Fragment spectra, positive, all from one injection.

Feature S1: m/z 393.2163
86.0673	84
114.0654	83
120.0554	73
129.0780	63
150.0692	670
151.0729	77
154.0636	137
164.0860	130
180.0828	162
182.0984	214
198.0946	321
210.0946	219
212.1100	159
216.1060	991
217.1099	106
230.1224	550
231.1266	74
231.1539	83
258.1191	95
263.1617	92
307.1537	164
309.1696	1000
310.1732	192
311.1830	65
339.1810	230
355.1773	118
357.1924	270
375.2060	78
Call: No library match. No confident formula. Low-mass fragments fit 120.0554 C6H6N3+, 114.0654 C4H8N3O+. RT 1.4 min.

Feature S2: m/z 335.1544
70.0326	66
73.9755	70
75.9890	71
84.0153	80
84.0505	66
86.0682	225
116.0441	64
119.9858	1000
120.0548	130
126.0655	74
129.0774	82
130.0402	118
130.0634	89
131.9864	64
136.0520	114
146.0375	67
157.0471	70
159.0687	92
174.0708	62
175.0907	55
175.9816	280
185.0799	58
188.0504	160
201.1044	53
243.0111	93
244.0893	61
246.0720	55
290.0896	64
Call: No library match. No confident formula. Low-mass fragments fit 126.0655 C5H8N3O+, 120.0548 C6H6N3+. RT 1.3 min.

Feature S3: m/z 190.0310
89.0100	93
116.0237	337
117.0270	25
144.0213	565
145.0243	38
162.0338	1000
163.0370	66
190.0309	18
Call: Probably not a sample metabolite as such: calcium adduct ion, CaC6H13NOCl+. RT 1.2 min.

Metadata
Species: Cortinarius caperatus
MS platform: impact HD
Study design: Wild mushroom fruiting bodies collected at a regional mushroom festival were profiled by untargeted LC-MS/MS to catalogue their metabolites. Samples are many different species with no treatment groups; blanks and QC runs are included.
Setting: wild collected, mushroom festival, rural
Material: mushroom fruiting body tissue
Extract: methanol
Project: Mount Pisgah Mushrooms 2019 Samples
MassIVE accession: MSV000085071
